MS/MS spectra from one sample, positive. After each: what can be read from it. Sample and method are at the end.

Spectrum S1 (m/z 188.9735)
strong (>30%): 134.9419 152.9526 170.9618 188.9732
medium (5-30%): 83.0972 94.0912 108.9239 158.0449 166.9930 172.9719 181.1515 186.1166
Reads as inorganic or metal-containing ion. A better scan would help confirm this. (p = 0.74). RT 5.8 min.

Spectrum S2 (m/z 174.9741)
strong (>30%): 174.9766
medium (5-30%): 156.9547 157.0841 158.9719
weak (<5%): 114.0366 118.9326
Reads as inorganic or metal-containing ion. A better scan would help confirm this. (p = 0.76). RT 6.1 min.

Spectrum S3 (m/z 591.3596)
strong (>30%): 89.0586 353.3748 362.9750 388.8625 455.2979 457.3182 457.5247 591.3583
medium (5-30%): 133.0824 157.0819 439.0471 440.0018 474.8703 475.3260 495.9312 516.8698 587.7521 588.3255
Best ion formula, uncertain: C26H55O14+. A better scan would help confirm this. Much of the strong signal is not assigned to this ion. RT 3.0 min.

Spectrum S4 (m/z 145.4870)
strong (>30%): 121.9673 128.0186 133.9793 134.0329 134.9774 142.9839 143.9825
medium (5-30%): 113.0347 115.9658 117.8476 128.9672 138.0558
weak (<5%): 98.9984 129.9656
Reads as inorganic or metal-containing ion. A better scan would help confirm this. (p = 0.57). RT 5.8 min.

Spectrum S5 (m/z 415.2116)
strong (>30%): 119.0866 [C9H11+]
medium (5-30%): 91.0529 [C7H7+] 111.0465 127.0568 129.0550 [C6H9O3+] 135.0798 [C9H11O+] 147.1010 [C7H15O3+] 306.1279 315.1843 [C16H27O6+] 320.8834 344.8690 350.8564 359.8479 368.8813 380.8451 387.8468 413.3043 415.2151 [C24H31O6+ precursor]
Likely formula C24H30O6 ([M+H]+, ion C24H31O6+). A better scan would help confirm this. (p = 0.76). RT 5.2 min.

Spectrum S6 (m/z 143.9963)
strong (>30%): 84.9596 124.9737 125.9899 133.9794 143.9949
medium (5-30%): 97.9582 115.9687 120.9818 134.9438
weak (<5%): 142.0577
Reads as inorganic or metal-containing ion. (p = 0.80). RT 5.7 min.

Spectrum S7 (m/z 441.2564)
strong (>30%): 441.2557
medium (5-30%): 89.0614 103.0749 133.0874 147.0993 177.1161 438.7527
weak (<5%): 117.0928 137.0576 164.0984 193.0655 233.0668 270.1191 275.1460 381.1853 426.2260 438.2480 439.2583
Small ions: 117.0928 C6H13O2+, 89.0614 C4H9O2+. RT 4.2 min.

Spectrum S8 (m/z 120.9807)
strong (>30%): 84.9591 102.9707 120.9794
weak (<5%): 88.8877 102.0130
Reads as inorganic or metal-containing ion. A better scan would help confirm this. (p = 0.77). RT 5.0 min.

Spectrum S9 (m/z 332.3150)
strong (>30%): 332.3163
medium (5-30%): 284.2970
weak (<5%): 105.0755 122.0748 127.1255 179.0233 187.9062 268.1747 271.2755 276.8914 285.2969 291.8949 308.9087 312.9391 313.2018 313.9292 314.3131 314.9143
Best ion formula, uncertain: C19H42NO3+. A better scan would help confirm this. RT 5.6 min.

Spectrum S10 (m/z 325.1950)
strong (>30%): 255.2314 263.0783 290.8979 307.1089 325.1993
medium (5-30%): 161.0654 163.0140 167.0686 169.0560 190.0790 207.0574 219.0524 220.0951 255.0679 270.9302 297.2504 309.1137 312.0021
Best ion formula, uncertain: C16H30NaO5+. This ion alone may not settle the call. Much of the strong signal is not assigned to this ion. RT 6.6 min.

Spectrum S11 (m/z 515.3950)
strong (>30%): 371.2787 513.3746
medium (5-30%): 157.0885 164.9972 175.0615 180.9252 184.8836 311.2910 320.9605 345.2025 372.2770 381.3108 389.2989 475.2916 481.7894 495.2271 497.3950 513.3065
Best ion formula, uncertain: C29H55O7+. RT 8.3 min.

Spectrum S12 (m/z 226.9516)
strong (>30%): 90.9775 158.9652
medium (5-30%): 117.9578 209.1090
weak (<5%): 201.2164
Probably not a sample metabolite as such: salt cluster ion, C3HO4F3Na3+. A better scan would help confirm this. (p = 0.95). RT 9.8 min.

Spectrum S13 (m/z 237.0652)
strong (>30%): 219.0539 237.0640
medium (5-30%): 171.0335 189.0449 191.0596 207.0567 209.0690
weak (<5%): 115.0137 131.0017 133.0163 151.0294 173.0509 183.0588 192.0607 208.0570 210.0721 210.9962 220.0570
Reads as metal adduct ion. (p = 0.87). RT 2.6 min.

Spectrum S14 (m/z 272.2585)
strong (>30%): 254.2485 [C16H32NO+ (loss of H2O)] 272.2580 [C16H34NO2+ precursor]
medium (5-30%): 84.9613 86.0649 222.9263 233.9092 234.9513 252.9643 255.2484
weak (<5%): 118.0881 [C5H12NO2+] 140.0548 207.8972 240.9395 250.9980 254.9097 255.1687 256.2610 262.9135
Best ion formula, uncertain: C16H34NO2+. (p = 0.90). RT 4.8 min.
Possible structures for C16H33NO2 [M+H]+ (probability): 3-dehydrohexadecasphinganine, CCCCCCCCCCCCCC(=O)C(N)CO (0.11); N-(3-hydroxytetradecan-2-yl)acetamide, CCCCCCCCCCCC(O)C(C)NC(C)=O (0.04); 2-hydroxy-N-methylpentadecanamide, CCCCCCCCCCCCCC(O)C(=O)NC (0.03); not listed (0.82)

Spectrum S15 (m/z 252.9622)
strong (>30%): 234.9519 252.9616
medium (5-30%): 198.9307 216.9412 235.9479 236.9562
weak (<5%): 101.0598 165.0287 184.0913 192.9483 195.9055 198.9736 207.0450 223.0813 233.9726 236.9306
Reads as inorganic or metal-containing ion. (p = 0.80). RT 2.4 min.

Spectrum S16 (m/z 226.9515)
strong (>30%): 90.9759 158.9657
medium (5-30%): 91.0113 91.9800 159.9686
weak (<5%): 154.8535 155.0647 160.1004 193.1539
Reads as inorganic or metal-containing ion. (p = 0.80). RT 9.9 min.

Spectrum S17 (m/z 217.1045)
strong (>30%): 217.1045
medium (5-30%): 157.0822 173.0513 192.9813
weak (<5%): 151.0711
[M+H]+ of C6H12N6O3, probably OCNc1nc(NCO)nc(NCO)n1. (p = 0.77). RT 6.3 min.
Possible structures for C6H12N6O3 [M+H]+ (probability): OCNc1nc(NCO)nc(NCO)n1 (0.77); not listed (0.23)

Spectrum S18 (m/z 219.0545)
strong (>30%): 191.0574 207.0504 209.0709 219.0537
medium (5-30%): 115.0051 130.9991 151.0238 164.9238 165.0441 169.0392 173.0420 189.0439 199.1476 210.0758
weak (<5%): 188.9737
Probably not a sample metabolite as such: calcium adduct ion, CaC7H15O5+. (p = 0.92). RT 5.0 min.

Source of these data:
MS platform: maXis
Extract: ethanol-water 1:1
Method: C18 reverse phase, ESI positive, maXis
Run type: standard
Project: Shiseido skin samples
Accession: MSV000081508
